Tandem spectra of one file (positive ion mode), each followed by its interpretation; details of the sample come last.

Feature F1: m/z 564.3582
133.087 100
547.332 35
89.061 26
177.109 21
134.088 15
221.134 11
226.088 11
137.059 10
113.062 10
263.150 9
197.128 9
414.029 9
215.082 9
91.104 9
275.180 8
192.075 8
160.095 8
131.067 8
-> [M+NH4]+ of C24H50O13, probably dodecaethylene glycol, OCCOCCOCCOCCOCCOCCOCCOCCOCCOCCOCCOCCO. It comes off at 3.3 min.
Peak formulas, by exact mass: 133.087 C6H13O3+ (piece *CCOCCOCCO); 137.059 C8H9O2+; 275.180 C21H23+; 547.332 C24H51O13+ loss of NH3
Ranked candidates for C24H50O13 [M+NH4]+: dodecaethylene glycol, OCCOCCOCCOCCOCCOCCOCCOCCOCCOCCOCCOCCO (0.85); something else (0.15)

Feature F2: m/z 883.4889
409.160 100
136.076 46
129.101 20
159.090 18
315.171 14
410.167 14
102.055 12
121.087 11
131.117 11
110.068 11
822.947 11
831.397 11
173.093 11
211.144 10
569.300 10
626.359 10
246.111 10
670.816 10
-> Fragments with one fitting formula: 136.076 C8H10NO+, 102.055 C4H8NO2+. Commonly read as 136.076 (tyrosine immonium), though other structures fit. No formula scored well. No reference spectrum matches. It comes off at 5.5 min.

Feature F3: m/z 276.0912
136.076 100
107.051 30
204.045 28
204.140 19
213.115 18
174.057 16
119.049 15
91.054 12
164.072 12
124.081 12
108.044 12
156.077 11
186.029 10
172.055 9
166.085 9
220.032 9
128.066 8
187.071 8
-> Fragments with one fitting formula: 136.076 C8H10NO+, 91.054 C7H7+. Commonly read as 136.076 (tyrosine immonium), though other structures fit. No formula scored well. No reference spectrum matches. It comes off at 2.6 min.

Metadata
Organism or sample type: Mus musculus
Mass spectrometer: impact
Sample metadata: method: C18 RP-UHPLC, Bruker Maxis Impact, positive ESI; health: healthy; extract: methanol-water (1:1); material: caecum tissue
Project: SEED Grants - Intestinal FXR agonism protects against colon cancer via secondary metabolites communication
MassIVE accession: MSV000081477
